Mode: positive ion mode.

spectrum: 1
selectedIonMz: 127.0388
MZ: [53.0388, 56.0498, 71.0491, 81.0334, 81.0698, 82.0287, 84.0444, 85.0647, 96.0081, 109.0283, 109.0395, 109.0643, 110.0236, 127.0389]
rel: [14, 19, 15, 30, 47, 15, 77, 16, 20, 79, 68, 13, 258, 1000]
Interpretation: Ion formula C6H7O3+; adduct and structure open. RT = 1.1 min

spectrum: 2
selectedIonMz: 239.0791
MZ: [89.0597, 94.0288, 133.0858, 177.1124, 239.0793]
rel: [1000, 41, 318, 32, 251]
ion: [null, "C5H4NO+", null, null, "C12H12N2NaO2+ precursor"]
Interpretation: [M+Na]+ of C12H12N2O2; best candidate, uncertain: N-Acetyl-beta-oxotryptamine, CC(=O)NCC(=O)c1c[nH]c2ccccc12. Another ion of the same compound would help confirm this. Estimated probability 0.64. RT = 1.7 min

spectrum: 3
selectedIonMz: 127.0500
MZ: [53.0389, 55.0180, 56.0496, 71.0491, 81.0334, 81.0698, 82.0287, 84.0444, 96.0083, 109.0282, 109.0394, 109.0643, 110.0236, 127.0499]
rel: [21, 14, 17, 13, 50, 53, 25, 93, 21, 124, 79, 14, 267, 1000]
ion: ["C4H5+ loss of CH2N2O2", "C3H3O+ loss of C2H4N2O", "C3H6N+ loss of C2HNO2", "C4H7O+ loss of CN2O", null, null, "C4H4NO+ loss of CH3NO", "C4H6NO+ loss of HNCO", "C4H2NO2+ loss of CH5N", null, "C5H5N2O+ loss of H2O", null, "C5H4NO2+ loss of NH3", "C5H7N2O2+ precursor"]
Interpretation: [M+H]+ of C5H6N2O2; best candidate, uncertain: Thymine, Cc1cnc(O)nc1O. Estimated probability 0.54. RT = 2.4 min.
Possible structures for C5H6N2O2 [M+H]+ (probability): Thymine, Cc1cnc(O)nc1O 54%; other 46%

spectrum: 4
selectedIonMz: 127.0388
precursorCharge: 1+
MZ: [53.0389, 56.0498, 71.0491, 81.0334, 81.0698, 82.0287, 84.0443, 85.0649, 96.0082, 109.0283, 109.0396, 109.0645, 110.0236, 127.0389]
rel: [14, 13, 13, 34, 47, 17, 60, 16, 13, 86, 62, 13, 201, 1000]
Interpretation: Ion formula C6H7O3+; adduct and structure open. RT = 1.8 min

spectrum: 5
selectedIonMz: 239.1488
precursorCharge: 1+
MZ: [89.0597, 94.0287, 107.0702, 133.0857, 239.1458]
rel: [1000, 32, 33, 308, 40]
ion: ["C4H9O2+ (piece *CCOCCO)", null, null, "C6H13O3+ (piece *CCOCCOCCO)", null]
Interpretation: [M+H]+ of C10H22O6, probably pentaethylene glycol, OCCOCCOCCOCCOCCO. Estimated probability 0.90. RT = 1.8 min.
Possible structures for C10H22O6 [M+H]+ (probability): pentaethylene glycol, OCCOCCOCCOCCOCCO 90%; other 10%

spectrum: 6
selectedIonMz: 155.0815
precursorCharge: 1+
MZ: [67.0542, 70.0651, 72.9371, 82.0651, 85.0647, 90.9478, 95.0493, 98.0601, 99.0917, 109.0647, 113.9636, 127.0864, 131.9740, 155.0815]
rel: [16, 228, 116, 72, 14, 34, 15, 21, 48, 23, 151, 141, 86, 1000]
ion: ["C5H7+ loss of C2H4N2O2", "C4H8N+ loss of C3H3NO2", null, "C5H8N+ loss of C2H3NO2", "C5H9O+ loss of C2H2N2O", null, "C6H7O+ loss of CH4N2O", "C5H8NO+ loss of C2H3NO", "C5H11N2+ loss of C2O2", null, null, "C6H11N2O+ loss of CO", null, "C7H11N2O2+ precursor"]
Interpretation: Likely Cyclo-prolylglycine, O=C1NCC(=O)N2CCCC12 or a close isomer (C7H10N2O2, [M+H]+). Class: Carboxylic acids and derivatives. Estimated probability 0.75. RT = 1.7 min.
Possible structures for C7H10N2O2 [M+H]+ (probability): Cyclo-prolylglycine, O=C1NCC(=O)N2CCCC12 75%; other 25%

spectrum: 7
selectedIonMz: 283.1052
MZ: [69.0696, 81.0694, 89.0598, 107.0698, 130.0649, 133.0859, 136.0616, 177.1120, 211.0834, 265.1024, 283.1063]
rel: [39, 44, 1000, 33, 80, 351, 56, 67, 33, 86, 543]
ion: [null, "C6H9+", null, null, "C9H8N+", null, null, null, null, null, "C14H16N2NaO3+ precursor"]
Interpretation: C14H16N2NaO3+; most likely C14H16N2O3 as [M+Na]+. No structure assigned. Estimated probability 0.83. RT = 1.5 min.
Possible structures for C14H16N2O3 [M+Na]+ (probability): cyclo(tyrosyl-prolyl), O=C1NC(Cc2ccc(O)cc2)C(=O)N2CCCC12 30%; cyclo(Phe-4-Hyp), O=C1C(Cc2ccccc2)N=C(O)C2CC(O)CN12 9%; other 61%

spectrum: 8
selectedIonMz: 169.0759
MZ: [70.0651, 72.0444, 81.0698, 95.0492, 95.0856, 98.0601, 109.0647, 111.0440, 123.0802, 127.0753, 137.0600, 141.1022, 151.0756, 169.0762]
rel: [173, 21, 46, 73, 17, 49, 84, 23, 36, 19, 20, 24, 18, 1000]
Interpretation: Ion formula probably C11H9N2+. The call may need more than this one scan. RT = 1.3 min

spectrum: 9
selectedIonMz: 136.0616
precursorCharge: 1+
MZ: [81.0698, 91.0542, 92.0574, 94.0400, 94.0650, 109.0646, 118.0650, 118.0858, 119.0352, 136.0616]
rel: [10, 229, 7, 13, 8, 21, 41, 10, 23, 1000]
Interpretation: Ion formula C5H6N5+; adduct and structure open. RT = 2.2 min

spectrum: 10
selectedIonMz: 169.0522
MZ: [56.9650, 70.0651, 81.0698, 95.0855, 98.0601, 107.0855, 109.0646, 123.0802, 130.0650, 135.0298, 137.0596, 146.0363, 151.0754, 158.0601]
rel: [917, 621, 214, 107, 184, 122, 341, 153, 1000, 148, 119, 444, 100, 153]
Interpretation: Fragments with one fitting formula: 81.0698 C6H9+. No formula scored well. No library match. RT = 2.2 min

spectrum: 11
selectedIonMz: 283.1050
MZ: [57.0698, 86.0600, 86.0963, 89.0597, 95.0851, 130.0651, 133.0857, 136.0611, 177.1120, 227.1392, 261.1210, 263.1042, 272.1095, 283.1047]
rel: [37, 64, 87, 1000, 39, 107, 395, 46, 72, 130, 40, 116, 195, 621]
ion: [null, "C4H8NO+", "C5H12N+", null, null, "C9H8N+", null, null, null, null, null, null, null, "C14H16N2NaO3+ precursor"]
Interpretation: C14H16N2NaO3+; most likely C14H16N2O3 as [M+Na]+. No structure assigned. A better scan would help confirm this. Estimated probability 0.79. RT = 1.1 min.
Possible structures for C14H16N2O3 [M+Na]+ (probability): cyclo(tyrosyl-prolyl), O=C1NC(Cc2ccc(O)cc2)C(=O)N2CCCC12 25%; cyclo(Phe-4-Hyp), O=C1C(Cc2ccccc2)N=C(O)C2CC(O)CN12 8%; other 67%

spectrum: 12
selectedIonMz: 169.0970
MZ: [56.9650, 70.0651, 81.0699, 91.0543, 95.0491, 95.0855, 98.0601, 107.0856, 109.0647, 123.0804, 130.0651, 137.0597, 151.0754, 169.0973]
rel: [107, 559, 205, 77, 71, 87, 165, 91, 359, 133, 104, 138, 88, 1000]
ion: [null, "C4H8N+ loss of C4H5NO2", "C6H9+ loss of C2H4N2O2", "C7H7+ loss of CH6N2O2", "C6H7O+ loss of C2H6N2O", "C7H11+ loss of CH2N2O2", "C5H8NO+ loss of C3H5NO", null, "C7H9O+ loss of CH4N2O", null, null, null, null, "C8H13N2O2+ precursor"]
Interpretation: [M+H]+ of C8H12N2O2; best candidate, uncertain: Cyclo(-Ala-Pro), CC1N=C(O)C2CCCN2C1=O. Estimated probability 0.60. RT = 1.9 min.
Possible structures for C8H12N2O2 [M+H]+ (probability): Cyclo(-Ala-Pro), CC1N=C(O)C2CCCN2C1=O 60%; other 40%

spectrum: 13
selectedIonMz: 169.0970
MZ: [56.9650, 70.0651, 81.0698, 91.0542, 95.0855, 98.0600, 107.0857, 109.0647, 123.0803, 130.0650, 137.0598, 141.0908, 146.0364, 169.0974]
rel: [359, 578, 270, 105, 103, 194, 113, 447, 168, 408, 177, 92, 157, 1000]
ion: [null, "C4H8N+ loss of C4H5NO2", "C6H9+ loss of C2H4N2O2", "C7H7+ loss of CH6N2O2", "C7H11+ loss of CH2N2O2", "C5H8NO+ loss of C3H5NO", null, "C7H9O+ loss of CH4N2O", null, null, null, null, null, "C8H13N2O2+ precursor"]
Interpretation: [M+H]+ of C8H12N2O2; best candidate, uncertain: Cyclo(-Ala-Pro), CC1N=C(O)C2CCCN2C1=O. Estimated probability 0.59. RT = 2.3 min.
Possible structures for C8H12N2O2 [M+H]+ (probability): Cyclo(-Ala-Pro), CC1N=C(O)C2CCCN2C1=O 59%; other 41%

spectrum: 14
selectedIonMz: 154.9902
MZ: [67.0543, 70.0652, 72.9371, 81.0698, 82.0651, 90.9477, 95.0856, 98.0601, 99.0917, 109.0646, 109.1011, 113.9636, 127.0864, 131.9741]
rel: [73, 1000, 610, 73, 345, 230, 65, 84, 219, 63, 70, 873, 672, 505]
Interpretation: Reads as iron adduct ion (FeC4H7N2O+). Estimated probability 0.95. RT = 2.1 min

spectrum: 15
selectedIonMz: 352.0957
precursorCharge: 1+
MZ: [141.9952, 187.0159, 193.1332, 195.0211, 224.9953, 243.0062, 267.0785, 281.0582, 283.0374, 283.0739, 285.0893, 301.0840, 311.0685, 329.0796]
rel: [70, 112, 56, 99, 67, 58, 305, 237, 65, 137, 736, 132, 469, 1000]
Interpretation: Reads as iron adduct ion (FeC14H22N3O4+). Estimated probability 0.89. RT = 2.1 min

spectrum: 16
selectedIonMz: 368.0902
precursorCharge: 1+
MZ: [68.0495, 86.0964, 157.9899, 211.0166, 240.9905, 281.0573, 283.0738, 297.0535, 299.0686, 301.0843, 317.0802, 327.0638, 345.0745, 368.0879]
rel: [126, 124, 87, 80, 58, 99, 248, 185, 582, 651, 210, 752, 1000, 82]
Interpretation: Fragments with one fitting formula: 86.0964 C5H12N+, 68.0495 C4H6N+. No formula scored well. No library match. RT = 1.0 min

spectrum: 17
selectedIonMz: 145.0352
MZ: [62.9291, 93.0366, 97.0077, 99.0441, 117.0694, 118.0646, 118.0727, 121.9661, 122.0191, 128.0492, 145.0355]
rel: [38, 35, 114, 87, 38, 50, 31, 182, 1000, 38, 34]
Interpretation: Fragments with one fitting formula: 99.0441 C5H7O2+. No formula scored well. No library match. RT = 1.7 min

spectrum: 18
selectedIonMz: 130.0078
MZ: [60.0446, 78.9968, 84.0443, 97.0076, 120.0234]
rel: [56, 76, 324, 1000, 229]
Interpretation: Reads as aluminium adduct ion (AlC3H5NO3+). Estimated probability 0.52. RT = 2.3 min

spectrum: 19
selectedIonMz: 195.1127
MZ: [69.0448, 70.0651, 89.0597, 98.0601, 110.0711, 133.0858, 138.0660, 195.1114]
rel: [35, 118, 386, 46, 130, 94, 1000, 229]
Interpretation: Ion formula probably C10H15N2O2+. RT = 1.2 min

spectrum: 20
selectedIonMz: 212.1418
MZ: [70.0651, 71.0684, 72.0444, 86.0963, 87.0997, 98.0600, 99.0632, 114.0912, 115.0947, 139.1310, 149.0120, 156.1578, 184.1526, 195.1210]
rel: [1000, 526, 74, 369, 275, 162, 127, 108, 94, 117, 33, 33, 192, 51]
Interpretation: Fragments with one fitting formula: 86.0963 C5H12N+, 70.0651 C4H8N+. Often a marker: 86.0963 (leucine or isoleucine immonium), 70.0651 (proline immonium); isomers are possible. No formula scored well. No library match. RT = 2.0 min

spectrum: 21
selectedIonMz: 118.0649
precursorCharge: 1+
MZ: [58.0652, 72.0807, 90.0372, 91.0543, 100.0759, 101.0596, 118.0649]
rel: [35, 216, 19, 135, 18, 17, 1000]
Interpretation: Ion formula C8H8N+; adduct and structure open. RT = 2.2 min

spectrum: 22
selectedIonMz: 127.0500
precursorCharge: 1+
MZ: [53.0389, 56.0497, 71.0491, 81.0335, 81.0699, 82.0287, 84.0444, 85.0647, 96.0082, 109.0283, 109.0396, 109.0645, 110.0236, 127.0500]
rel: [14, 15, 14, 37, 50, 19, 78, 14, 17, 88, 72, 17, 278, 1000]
ion: ["C4H5+ loss of CH2N2O2", "C3H6N+ loss of C2HNO2", "C4H7O+ loss of CN2O", null, null, "C4H4NO+ loss of CH3NO", "C4H6NO+ loss of HNCO", null, "C4H2NO2+ loss of CH5N", null, "C5H5N2O+ loss of H2O", null, "C5H4NO2+ loss of NH3", "C5H7N2O2+ precursor"]
Interpretation: [M+H]+ of C5H6N2O2; best candidate, uncertain: Thymine, Cc1cnc(O)nc1O. Class: Diazines. Estimated probability 0.54. RT = 1.5 min.
Possible structures for C5H6N2O2 [M+H]+ (probability): Thymine, Cc1cnc(O)nc1O 54%; other 46%

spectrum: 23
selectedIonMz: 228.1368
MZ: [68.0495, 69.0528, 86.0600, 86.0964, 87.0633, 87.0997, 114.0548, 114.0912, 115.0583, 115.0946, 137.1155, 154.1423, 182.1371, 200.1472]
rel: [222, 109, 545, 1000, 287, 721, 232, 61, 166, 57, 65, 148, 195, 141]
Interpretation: Fragments with one fitting formula: 114.0912 C6H12NO+, 86.0964 C5H12N+, 86.0600 C4H8NO+, 68.0495 C4H6N+. Often a marker: 86.0964 (leucine or isoleucine immonium); isomers are possible. No formula scored well. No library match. RT = 1.0 min

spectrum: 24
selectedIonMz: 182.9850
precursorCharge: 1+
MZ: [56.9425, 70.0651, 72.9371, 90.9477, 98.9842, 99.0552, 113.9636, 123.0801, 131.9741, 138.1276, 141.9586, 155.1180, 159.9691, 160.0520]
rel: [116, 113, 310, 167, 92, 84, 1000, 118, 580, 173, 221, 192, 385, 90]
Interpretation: Likely inorganic or metal-containing ion. A better scan would help confirm this. Estimated probability 0.78. RT = 1.4 min

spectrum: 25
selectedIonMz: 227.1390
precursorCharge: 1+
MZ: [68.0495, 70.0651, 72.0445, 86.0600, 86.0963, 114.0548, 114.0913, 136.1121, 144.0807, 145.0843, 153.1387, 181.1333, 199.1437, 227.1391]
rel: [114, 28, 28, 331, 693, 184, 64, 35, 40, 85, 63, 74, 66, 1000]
ion: ["C4H6N+", null, null, "C4H8NO+", "C5H12N+", "C5H8NO2+", "C6H12NO+", "C9H14N+ loss of C2H5NO3", "C10H10N+ loss of CH9NO3", null, "C9H17N2+ loss of C2H2O3", "C10H17N2O+ loss of CH2O2", "C10H19N2O2+ loss of CO", "C11H19N2O3+ precursor"]
Interpretation: [M+H]+ of C11H18N2O3; a weak lead is cyclo(L-Leu-L-4-Hyp), CC(C)CC1NC(=O)C2CC(O)CN2C1=O or something close to it. Class: Carboxylic acids and derivatives. Estimated probability 0.69. RT = 2.3 min.
Possible structures for C11H18N2O3 [M+H]+ (probability): cyclo(L-Leu-L-4-Hyp), CC(C)CC1NC(=O)C2CC(O)CN2C1=O 21%; CC(C)CC1NC(=O)C2C(O)CCN2C1=O 21%; CCC(C)C1NC(=O)C2C(O)CCN2C1=O 5%; CCC(C)C1NC(=O)C2CCC(O)N2C1=O 4%; CC(C)CC1N=C(O)C2CCC(O)N2C1=O 3%; other 46%

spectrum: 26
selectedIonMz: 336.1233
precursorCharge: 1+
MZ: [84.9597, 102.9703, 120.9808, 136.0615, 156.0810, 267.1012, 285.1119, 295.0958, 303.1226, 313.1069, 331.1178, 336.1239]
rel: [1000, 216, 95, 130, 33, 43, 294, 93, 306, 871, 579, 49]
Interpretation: Reads as calcium adduct ion (CaC14H22N3O4+). Estimated probability 0.66. RT = 1.8 min

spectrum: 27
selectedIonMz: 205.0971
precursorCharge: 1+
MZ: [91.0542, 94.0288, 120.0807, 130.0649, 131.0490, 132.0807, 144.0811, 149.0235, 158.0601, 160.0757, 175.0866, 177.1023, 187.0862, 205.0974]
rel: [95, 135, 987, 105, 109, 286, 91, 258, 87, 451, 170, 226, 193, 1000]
ion: ["C7H7+", "C5H4NO+", "C8H10N+ loss of C3H3NO2", "C9H8N+ loss of C2H5NO2", "C9H7O+ loss of C2H6N2O", "C9H10N+ loss of C2H3NO2", "C10H10N+ loss of CH3NO2", null, "C10H8NO+ loss of CH5NO", "C10H10NO+ loss of CH3NO", "C10H11N2O+ loss of CH2O", "C10H13N2O+ loss of CO", "C11H11N2O+ loss of H2O", "C11H13N2O2+ precursor"]
Interpretation: [M+H]+ of C11H12N2O2; a weak lead is O=C1CNC(=O)C(Cc2ccccc2)N1 or something close to it. Class: Carboxylic acids and derivatives. Estimated probability 0.51. RT = 1.0 min.
Possible structures for C11H12N2O2 [M+H]+ (probability): O=C1CNC(=O)C(Cc2ccccc2)N1 51%; other 49%

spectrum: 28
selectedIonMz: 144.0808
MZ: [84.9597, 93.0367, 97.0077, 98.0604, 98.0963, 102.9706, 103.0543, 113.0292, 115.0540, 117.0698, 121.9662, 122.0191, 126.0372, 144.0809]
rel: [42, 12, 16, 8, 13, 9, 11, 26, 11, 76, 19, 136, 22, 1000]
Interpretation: Ion formula probably C10H10N+. The call may need more than this one scan. RT = 2.1 min

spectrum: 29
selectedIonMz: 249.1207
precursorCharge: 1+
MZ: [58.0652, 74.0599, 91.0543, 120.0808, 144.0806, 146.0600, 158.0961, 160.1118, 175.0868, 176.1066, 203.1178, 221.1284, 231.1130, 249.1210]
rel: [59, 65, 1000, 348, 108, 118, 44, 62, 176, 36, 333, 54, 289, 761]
ion: ["C3H8N+", "C3H8NO+", "C7H7+", "C8H10N+", "C10H10N+", "C9H8NO+", "C11H12N+ loss of H6NNaO3", "C11H14N+ loss of H4NNaO3", "C10H11N2O+ loss of CH7NaO2", null, null, null, null, "C11H18N2NaO3+ precursor"]
Interpretation: [M+Na]+ of C11H18N2O3; a weak lead is cyclo(L-Leu-L-4-Hyp), CC(C)CC1NC(=O)C2CC(O)CN2C1=O or something close to it. Another ion of the same compound would help confirm this. Estimated probability 0.66. RT = 0.9 min

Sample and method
Species: Bacillus licheniformis
Acquired on: Q Exactive Plus
Preparation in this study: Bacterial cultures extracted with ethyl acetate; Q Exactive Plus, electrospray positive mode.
Run details: method: Q Exactive Plus, positive ESI; material: bacterial culture extract from marine coral isolate; extract: ethyl acetate
Project: 18 Bacterial Strains 03092020
